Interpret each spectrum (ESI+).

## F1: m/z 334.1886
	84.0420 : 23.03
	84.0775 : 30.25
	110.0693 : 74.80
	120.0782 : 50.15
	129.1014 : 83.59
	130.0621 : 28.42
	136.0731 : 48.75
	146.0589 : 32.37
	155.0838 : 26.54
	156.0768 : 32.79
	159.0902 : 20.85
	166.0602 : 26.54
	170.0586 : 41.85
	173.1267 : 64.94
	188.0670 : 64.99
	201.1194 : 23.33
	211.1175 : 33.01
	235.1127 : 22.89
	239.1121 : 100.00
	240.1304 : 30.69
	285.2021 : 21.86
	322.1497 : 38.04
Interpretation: By mass alone: 159.0902 C10H11N2+, 155.0838 C12H11+. Commonly read as 159.0902 (tryptophan immonium), though other structures fit. Eluted at 3.0 min.

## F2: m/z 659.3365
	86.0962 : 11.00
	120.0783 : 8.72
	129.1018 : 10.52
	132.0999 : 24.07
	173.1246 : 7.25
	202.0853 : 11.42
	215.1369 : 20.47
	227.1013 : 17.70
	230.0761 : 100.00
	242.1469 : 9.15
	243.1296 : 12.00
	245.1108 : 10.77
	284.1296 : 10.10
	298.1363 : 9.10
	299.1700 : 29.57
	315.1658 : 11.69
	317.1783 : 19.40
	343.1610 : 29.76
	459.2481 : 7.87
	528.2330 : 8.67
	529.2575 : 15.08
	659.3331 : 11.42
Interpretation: By mass alone: 129.1018 C6H13N2O+, 86.0962 C5H12N+. Eluted at 3.2 min.

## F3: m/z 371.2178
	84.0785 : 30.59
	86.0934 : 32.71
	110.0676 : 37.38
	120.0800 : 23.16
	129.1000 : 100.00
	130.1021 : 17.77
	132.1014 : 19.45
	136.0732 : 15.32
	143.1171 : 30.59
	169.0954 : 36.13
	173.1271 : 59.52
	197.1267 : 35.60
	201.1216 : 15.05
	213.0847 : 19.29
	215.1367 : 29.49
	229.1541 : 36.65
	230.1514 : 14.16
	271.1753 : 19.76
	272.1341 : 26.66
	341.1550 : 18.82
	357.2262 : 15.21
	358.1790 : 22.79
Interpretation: By mass alone: 132.1014 C6H14NO2+, 120.0800 C8H10N+. Commonly read as 120.0800 (phenylalanine immonium), though other structures fit. Eluted at 3.0 min.

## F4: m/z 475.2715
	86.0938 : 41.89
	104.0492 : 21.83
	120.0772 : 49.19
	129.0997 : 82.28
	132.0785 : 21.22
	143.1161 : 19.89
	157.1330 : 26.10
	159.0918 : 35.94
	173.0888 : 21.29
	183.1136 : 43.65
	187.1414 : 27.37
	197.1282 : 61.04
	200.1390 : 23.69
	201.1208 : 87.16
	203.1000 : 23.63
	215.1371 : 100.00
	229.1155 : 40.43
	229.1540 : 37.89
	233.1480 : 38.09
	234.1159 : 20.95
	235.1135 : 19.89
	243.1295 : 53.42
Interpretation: By mass alone: 157.1330 C8H17N2O+, 104.0492 C7H6N+. Eluted at 3.2 min.

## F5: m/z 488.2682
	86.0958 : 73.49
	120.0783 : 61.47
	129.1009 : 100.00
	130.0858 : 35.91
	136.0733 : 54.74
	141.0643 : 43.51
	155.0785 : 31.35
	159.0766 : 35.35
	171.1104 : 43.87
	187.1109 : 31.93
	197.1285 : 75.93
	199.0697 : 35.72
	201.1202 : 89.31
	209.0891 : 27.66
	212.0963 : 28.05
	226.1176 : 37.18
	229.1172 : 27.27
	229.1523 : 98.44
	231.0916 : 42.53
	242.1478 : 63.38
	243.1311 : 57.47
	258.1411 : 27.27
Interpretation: C21H38N5O8+; most likely C21H37N5O8 as [M+H]+. No structure assigned. This scan alone may not settle the call. Eluted at 3.0 min.

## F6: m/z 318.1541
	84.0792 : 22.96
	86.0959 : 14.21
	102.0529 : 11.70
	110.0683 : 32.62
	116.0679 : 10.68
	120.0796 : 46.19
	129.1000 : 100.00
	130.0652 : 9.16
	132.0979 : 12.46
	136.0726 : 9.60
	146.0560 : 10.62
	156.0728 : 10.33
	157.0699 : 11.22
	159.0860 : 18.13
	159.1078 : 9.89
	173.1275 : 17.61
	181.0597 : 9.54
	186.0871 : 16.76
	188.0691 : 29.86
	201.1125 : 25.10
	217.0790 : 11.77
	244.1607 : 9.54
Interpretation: By mass alone: 120.0796 C8H10N+, 86.0959 C5H12N+, 84.0792 C5H10N+. Commonly read as 120.0796 (phenylalanine immonium), 84.0792 (lysine or pipecolate immonium), though other structures fit. Eluted at 3.0 min.

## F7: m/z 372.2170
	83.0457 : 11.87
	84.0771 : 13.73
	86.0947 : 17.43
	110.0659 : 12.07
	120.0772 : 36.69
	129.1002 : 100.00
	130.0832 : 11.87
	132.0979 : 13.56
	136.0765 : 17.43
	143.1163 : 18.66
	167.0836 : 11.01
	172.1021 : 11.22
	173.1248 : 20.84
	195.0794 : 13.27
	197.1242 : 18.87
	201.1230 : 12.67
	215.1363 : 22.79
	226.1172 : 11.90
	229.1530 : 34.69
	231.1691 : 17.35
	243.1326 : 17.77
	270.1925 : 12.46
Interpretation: By mass alone: 86.0947 C5H12N+. Commonly read as 86.0947 (leucine or isoleucine immonium), though other structures fit. Eluted at 3.0 min.

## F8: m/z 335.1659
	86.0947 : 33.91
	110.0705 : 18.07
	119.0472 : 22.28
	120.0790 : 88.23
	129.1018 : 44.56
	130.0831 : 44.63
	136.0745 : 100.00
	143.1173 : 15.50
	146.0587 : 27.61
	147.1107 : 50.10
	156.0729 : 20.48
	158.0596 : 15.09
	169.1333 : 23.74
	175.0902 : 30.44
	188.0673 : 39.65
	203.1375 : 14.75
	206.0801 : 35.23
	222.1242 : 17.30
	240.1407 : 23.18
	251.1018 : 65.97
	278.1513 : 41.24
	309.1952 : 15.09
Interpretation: By mass alone: 147.1107 C6H15N2O2+, 129.1018 C6H13N2O+, 86.0947 C5H12N+. Commonly read as 86.0947 (leucine or isoleucine immonium), though other structures fit. Eluted at 3.1 min.

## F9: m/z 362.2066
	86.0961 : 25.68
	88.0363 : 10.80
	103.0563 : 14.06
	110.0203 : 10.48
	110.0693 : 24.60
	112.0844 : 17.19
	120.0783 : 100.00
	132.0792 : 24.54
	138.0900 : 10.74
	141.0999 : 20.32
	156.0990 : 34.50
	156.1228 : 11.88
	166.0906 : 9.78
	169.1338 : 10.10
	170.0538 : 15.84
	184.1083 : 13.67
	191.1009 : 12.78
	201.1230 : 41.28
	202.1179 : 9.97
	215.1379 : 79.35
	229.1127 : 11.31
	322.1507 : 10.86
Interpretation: C19H28N3O4+; most likely C19H27N3O4 as [M+H]+. No structure assigned. Eluted at 3.3 min.
Structure candidates for C19H27N3O4 [M+H]+, most likely first: Phe-Pro-Val, CC(C)C(NC(=O)C1CCCN1C(=O)C(N)Cc1ccccc1)C(=O)O, p=15% | something else, p=85%

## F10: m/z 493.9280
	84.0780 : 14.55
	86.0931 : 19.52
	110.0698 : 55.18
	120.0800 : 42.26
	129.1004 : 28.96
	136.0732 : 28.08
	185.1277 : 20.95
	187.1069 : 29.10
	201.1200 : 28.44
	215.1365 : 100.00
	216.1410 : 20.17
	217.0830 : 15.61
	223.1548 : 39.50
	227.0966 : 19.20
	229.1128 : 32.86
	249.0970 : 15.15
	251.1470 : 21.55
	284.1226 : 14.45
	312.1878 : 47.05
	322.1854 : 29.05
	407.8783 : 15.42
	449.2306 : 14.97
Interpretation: By mass alone: 120.0800 C8H10N+, 110.0698 C5H8N3+. Commonly read as 120.0800 (phenylalanine immonium), 110.0698 (histidine immonium), though other structures fit. Eluted at 3.4 min.

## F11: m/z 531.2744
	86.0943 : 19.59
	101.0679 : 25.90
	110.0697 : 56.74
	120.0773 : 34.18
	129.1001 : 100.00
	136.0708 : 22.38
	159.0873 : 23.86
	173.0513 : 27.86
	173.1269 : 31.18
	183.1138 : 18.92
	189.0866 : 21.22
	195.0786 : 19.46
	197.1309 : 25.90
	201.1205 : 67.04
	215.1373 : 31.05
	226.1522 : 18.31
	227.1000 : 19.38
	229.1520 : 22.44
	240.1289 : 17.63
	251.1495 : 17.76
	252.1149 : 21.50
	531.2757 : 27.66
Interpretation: Unassigned. Eluted at 3.0 min.

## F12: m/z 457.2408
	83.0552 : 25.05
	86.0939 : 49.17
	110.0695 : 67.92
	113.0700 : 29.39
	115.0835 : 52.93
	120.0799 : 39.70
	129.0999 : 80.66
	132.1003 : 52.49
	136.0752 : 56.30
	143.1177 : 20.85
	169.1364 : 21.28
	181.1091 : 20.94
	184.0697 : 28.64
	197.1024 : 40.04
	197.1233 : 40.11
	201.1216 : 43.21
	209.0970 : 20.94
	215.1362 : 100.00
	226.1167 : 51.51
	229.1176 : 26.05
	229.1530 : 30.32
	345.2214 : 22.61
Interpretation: By mass alone: 136.0752 C8H10NO+, 120.0799 C8H10N+, 113.0700 C5H9N2O+. Commonly read as 136.0752 (tyrosine immonium), 120.0799 (phenylalanine immonium), though other structures fit. Eluted at 3.0 min.

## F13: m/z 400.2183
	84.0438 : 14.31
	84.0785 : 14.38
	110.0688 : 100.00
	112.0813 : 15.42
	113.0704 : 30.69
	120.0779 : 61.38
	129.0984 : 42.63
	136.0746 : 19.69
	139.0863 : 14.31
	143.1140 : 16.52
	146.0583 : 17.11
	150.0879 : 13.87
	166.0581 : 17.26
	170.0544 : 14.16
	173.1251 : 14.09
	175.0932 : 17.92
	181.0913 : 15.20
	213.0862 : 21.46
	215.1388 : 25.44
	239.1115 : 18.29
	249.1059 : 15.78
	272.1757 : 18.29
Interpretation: By mass alone: 139.0863 C7H11N2O+, 113.0704 C5H9N2O+, 84.0438 C4H6NO+. Eluted at 3.1 min.

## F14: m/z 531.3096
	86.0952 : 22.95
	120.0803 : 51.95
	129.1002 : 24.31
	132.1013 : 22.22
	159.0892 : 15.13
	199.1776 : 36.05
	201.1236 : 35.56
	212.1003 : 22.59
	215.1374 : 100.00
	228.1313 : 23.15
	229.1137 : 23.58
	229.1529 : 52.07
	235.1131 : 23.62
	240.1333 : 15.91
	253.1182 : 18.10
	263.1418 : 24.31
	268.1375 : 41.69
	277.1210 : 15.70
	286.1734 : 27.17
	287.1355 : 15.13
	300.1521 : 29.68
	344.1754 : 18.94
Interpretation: By mass alone: 132.1013 C6H14NO2+, 120.0803 C8H10N+, 86.0952 C5H12N+. Commonly read as 120.0803 (phenylalanine immonium), 86.0952 (leucine or isoleucine immonium), though other structures fit. Eluted at 3.3 min.

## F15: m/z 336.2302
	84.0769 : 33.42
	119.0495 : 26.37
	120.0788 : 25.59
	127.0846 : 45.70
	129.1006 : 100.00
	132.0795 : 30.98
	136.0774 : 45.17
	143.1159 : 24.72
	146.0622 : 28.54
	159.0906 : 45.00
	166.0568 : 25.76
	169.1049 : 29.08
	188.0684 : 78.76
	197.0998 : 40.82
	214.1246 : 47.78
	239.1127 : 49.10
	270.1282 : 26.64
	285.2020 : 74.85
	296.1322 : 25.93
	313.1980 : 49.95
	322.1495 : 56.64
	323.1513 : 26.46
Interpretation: By mass alone: 132.0795 C9H10N+. Eluted at 2.9 min.

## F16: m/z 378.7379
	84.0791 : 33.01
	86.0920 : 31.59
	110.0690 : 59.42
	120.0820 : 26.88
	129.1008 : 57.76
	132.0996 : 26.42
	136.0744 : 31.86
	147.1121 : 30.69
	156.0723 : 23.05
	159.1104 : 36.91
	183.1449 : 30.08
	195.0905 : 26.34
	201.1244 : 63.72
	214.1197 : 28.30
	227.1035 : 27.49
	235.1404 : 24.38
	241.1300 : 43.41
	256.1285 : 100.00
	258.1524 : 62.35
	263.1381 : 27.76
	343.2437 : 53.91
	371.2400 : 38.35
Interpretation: By mass alone: 84.0791 C5H10N+. Commonly read as 84.0791 (lysine or pipecolate immonium), though other structures fit. Eluted at 2.9 min.

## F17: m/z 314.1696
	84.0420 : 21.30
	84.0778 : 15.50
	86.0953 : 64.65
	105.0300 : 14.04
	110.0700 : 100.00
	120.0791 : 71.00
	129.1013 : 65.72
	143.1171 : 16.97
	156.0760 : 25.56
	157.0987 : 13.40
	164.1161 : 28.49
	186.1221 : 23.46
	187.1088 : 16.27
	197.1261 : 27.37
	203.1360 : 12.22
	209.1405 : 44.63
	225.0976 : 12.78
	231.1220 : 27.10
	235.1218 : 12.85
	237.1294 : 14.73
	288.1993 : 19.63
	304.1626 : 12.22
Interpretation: By mass alone: 86.0953 C5H12N+. Commonly read as 86.0953 (leucine or isoleucine immonium), though other structures fit. Tentative formulas, best first: C14H24N3O5+ 0.22. Eluted at 3.0 min.

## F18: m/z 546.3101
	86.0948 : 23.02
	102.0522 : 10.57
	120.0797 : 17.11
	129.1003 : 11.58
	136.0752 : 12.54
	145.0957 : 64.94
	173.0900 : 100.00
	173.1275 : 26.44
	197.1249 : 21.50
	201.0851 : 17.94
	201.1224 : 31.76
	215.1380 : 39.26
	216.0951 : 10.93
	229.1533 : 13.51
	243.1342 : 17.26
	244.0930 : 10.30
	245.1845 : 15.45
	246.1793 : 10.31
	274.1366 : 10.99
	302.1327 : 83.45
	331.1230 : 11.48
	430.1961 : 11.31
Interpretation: Best ion formula, uncertain: C24H44N5O9+. Eluted at 3.4 min.

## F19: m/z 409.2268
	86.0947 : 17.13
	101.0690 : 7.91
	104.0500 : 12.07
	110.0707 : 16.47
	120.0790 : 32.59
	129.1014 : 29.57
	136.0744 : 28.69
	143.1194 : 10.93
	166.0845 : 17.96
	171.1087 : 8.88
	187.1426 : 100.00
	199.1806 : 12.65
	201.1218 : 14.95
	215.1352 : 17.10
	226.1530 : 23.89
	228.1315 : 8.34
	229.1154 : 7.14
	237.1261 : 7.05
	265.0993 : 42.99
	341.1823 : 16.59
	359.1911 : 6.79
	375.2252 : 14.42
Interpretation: By mass alone: 101.0690 C4H9N2O+, 86.0947 C5H12N+. Commonly read as 86.0947 (leucine or isoleucine immonium), though other structures fit. Eluted at 3.4 min.

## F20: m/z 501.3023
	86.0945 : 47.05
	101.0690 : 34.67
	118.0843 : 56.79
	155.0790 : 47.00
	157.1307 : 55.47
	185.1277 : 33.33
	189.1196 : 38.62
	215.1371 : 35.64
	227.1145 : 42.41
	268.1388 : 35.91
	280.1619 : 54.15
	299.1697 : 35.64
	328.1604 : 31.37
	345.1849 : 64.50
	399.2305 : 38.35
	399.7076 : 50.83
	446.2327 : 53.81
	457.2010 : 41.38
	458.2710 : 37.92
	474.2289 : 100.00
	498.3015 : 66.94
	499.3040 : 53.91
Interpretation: By mass alone: 118.0843 C5H12NO2+, 101.0690 C4H9N2O+. Eluted at 3.0 min.

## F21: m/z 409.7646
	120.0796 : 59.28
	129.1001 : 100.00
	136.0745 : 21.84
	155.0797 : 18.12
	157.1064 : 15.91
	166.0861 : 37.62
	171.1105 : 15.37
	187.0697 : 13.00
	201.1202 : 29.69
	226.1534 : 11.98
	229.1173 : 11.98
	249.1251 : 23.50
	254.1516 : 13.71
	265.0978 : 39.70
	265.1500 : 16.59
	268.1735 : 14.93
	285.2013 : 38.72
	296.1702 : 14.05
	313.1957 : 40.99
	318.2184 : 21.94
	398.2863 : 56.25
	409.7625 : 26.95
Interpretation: By mass alone: 166.0861 C9H12NO2+, 120.0796 C8H10N+. Commonly read as 120.0796 (phenylalanine immonium), though other structures fit. Eluted at 3.5 min.

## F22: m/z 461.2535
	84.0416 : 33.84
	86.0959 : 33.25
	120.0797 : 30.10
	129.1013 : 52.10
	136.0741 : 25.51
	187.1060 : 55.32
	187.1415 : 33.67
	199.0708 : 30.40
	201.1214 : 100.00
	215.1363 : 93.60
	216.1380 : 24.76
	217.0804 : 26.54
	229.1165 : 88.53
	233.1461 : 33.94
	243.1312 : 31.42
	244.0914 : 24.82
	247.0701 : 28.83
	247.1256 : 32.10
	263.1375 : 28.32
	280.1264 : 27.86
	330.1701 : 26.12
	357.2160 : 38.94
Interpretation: By mass alone: 120.0797 C8H10N+, 86.0959 C5H12N+. Commonly read as 120.0797 (phenylalanine immonium), 86.0959 (leucine or isoleucine immonium), though other structures fit. Eluted at 3.2 min.

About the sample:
Sample origin: Homo sapiens
Mass spectrometer: maXis
Sample metadata: clinical group: cystic fibrosis; material: sputum; extract: ethyl acetate and methanol; method: Bruker maXis Impact II, C18 reversed-phase LC-MS/MS
Study: Longitudinal CF Sputum Samples
Keywords: Cystic Fibrosis
Accession: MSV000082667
